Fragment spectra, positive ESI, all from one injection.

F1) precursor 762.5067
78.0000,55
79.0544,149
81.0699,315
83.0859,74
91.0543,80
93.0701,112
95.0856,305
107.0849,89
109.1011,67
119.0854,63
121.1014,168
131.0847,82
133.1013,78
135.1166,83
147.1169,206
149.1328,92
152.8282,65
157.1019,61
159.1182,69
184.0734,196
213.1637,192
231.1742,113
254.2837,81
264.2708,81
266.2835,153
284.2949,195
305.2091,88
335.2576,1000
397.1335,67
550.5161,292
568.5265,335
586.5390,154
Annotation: Ion C43H73NO8P+, likely [M+H]+ of C43H72NO8P; structure open. Class: Glycerophospholipids. (p = 0.94). Observed at 529 s.
Peak formulas, by exact mass: m/z 335.2576 C21H35O3+; m/z 284.2949 C18H38NO+; m/z 266.2835 C18H36N+; m/z 254.2837 C17H36N+; m/z 231.1742 C16H23O+; m/z 213.1637 C16H21+; m/z 184.0734 C5H15NO4P+; m/z 157.1019 C12H13+; m/z 149.1328 C11H17+; m/z 147.1169 C11H15+; m/z 135.1166 C10H15+; m/z 133.1013 C10H13+; m/z 131.0847 C10H11+; m/z 121.1014 C9H13+; m/z 119.0854 C9H11+; m/z 109.1011 C8H13+; m/z 107.0849 C8H11+; m/z 95.0856 C7H11+; m/z 93.0701 C7H9+; m/z 91.0543 C7H7+; m/z 83.0859 C6H11+; m/z 81.0699 C6H9+; m/z 79.0544 C6H7+

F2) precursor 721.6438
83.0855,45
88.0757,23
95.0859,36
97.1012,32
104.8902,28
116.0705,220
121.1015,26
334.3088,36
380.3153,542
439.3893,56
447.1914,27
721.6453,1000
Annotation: Fragments with one fitting formula: 116.0705 C5H10NO2+, 97.1012 C7H13+, 95.0859 C7H11+, 83.0855 C6H11+. Candidate ion formulas, none certain: C44H85N2O5+ 0.42. Observed at 550 s.

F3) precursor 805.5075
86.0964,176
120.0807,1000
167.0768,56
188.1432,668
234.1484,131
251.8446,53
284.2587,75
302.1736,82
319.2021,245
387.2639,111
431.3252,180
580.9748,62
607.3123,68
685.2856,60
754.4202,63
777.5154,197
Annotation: Best ion formula, uncertain: C46H69N4O8+. (p = 0.64). Observed at 524 s.
Peak formulas, by exact mass: m/z 777.5154 C45H69N4O7+ (CO lost); m/z 607.3123 C33H43N4O7+ (C13H26O lost); m/z 431.3252 C26H43N2O3+; m/z 387.2639 C23H35N2O3+; m/z 319.2021 C18H27N2O3+; m/z 284.2587 C17H34NO2+; m/z 234.1484 C14H20NO2+; m/z 188.1432 C13H18N+; m/z 120.0807 C8H10N+; m/z 86.0964 C5H12N+

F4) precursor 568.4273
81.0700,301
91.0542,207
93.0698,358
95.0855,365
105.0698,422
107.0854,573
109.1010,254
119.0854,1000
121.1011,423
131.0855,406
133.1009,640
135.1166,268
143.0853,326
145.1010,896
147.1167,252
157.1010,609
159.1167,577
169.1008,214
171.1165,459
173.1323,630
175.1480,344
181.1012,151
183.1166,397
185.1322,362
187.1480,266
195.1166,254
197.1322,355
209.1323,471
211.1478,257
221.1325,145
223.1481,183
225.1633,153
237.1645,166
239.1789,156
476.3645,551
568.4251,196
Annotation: Fragments with one fitting formula: 173.1323 C13H17+, 171.1165 C13H15+, 169.1008 C13H13+, 159.1167 C12H15+, 157.1010 C12H13+, 147.1167 C11H15+, 145.1010 C11H13+, 143.0853 C11H11+, 135.1166 C10H15+, 133.1009 C10H13+, 131.0855 C10H11+, 121.1011 C9H13+, 119.0854 C9H11+, 109.1010 C8H13+, 107.0854 C8H11+, 105.0698 C8H9+, 95.0855 C7H11+, 93.0698 C7H9+, 91.0542 C7H7+, 81.0700 C6H9+. Commonly read as 91.0542 (benzyl or tropylium), though other structures fit. Candidate ion formulas, none certain: C36H59NO2P+ 0.17. Observed at 567 s.

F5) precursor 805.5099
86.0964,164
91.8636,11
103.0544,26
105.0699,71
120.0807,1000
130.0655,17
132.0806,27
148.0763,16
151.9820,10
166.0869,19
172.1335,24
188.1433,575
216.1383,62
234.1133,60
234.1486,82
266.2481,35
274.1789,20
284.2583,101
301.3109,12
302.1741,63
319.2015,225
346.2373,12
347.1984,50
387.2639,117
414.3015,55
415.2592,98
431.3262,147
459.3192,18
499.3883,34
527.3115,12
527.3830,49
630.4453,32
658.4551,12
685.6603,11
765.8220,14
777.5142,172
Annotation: Best ion formula, uncertain: C46H69N4O8+. (p = 0.64). Observed at 522 s.
Peak formulas, by exact mass: m/z 777.5142 C45H69N4O7+ (CO lost); m/z 527.3830 C32H51N2O4+; m/z 431.3262 C26H43N2O3+; m/z 415.2592 C24H35N2O4+; m/z 414.3015 C26H40NO3+; m/z 387.2639 C23H35N2O3+; m/z 319.2015 C18H27N2O3+; m/z 302.1741 C18H24NO3+; m/z 284.2583 C17H34NO2+; m/z 234.1486 C14H20NO2+; m/z 234.1133 C13H16NO3+; m/z 216.1383 C14H18NO+; m/z 188.1433 C13H18N+; m/z 120.0807 C8H10N+; m/z 105.0699 C8H9+; m/z 86.0964 C5H12N+

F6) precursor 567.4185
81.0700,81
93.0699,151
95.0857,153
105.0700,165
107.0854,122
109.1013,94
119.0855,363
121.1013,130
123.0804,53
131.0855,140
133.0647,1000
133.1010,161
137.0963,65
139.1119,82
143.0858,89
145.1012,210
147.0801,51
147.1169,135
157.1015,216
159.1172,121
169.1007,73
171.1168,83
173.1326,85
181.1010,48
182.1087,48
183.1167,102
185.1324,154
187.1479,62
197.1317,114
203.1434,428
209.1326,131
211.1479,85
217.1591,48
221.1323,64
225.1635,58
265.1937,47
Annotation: [M+H]+ of C40H54O2; a weak lead is 4'-hydroxyechinenone, CC(C=CC=C(C)C=CC1=C(C)C(=O)CCC1(C)C)=CC=CC=C(C)C=CC=C(C)C=CC1=C(C)C(O)CCC1(C)C or something close to it. Class: Prenol lipids. (p = 0.51). Observed at 575 s.
Peak formulas, by exact mass: m/z 225.1635 C17H21+; m/z 221.1323 C17H17+; m/z 217.1591 C15H21O+; m/z 211.1479 C16H19+; m/z 209.1326 C16H17+; m/z 203.1434 C14H19O+; m/z 197.1317 C15H17+; m/z 187.1479 C14H19+; m/z 185.1324 C14H17+; m/z 183.1167 C14H15+; m/z 181.1010 C14H13+; m/z 173.1326 C13H17+; m/z 171.1168 C13H15+; m/z 169.1007 C13H13+; m/z 159.1172 C12H15+; m/z 157.1015 C12H13+; m/z 147.1169 C11H15+; m/z 147.0801 C10H11O+; m/z 145.1012 C11H13+; m/z 143.0858 C11H11+; m/z 139.1119 C9H15O+; m/z 137.0963 C9H13O+; m/z 133.1010 C10H13+; m/z 133.0647 C9H9O+; m/z 131.0855 C10H11+; m/z 123.0804 C8H11O+; m/z 121.1013 C9H13+; m/z 119.0855 C9H11+; m/z 109.1013 C8H13+; m/z 107.0854 C8H11+; m/z 105.0700 C8H9+; m/z 95.0857 C7H11+; m/z 93.0699 C7H9+; m/z 81.0700 C6H9+
Structure candidates for C40H54O2 [M+H]+, most likely first: 3'-Hydroxyechinenone, CC(C=CC=C(C)C=CC1=C(C)CC(O)CC1(C)C)=CC=CC=C(C)C=CC=C(C)C=CC1=C(C)C(=O)CCC1(C)C 17%; 4'-hydroxyechinenone, CC(C=CC=C(C)C=CC1=C(C)C(=O)CCC1(C)C)=CC=CC=C(C)C=CC=C(C)C=CC1=C(C)C(O)CCC1(C)C 10%; CC(C=CC=C(C)C=CC1=C(C)C(=O)CCC1(C)C)=CC=CC=C(C)C=CC=C(C)C=CC1=C(C)CCC(O)C1(C)C 4%; not listed 69%

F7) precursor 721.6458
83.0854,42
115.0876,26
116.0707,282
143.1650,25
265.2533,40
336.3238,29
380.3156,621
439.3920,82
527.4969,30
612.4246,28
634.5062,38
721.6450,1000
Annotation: Candidate ion formulas, none certain: C44H85N2O5+ 0.70. If C44H85N2O5+: peaks explained: 380.3156 C23H42NO3+, 265.2533 C18H33O+, 116.0707 C5H10NO2+, 83.0854 C6H11+. Observed at 553 s.

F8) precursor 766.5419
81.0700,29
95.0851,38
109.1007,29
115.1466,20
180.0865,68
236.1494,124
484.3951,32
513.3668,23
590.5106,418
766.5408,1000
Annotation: Ion C41H77NNaO10+, likely [M+Na]+ of C41H77NO10; structure open. Another ion of the same compound would help confirm this. (p = 0.78). Observed at 570 s.
Peak formulas, by exact mass: m/z 766.5408 C41H77NNaO10+ (precursor); m/z 590.5106 C35H69NNaO4+ (C6H8O6 lost); m/z 484.3951 C26H55NNaO5+; m/z 236.1494 C10H22NO5+; m/z 180.0865 C6H14NO5+; m/z 109.1007 C8H13+; m/z 95.0851 C7H11+; m/z 81.0700 C6H9+

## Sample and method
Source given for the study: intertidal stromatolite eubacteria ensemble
MS platform: Q Exactive
Study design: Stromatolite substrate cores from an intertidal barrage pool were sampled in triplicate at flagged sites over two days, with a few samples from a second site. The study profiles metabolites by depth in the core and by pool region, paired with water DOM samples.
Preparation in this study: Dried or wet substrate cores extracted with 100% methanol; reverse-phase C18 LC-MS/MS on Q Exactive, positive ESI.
Sample: core depth: top; method: C18 reverse phase, positive ESI, Q Exactive; time: day 2; material: stromatolite substrate core; setting: Middle of pool; extract: methanol (100%)
Project: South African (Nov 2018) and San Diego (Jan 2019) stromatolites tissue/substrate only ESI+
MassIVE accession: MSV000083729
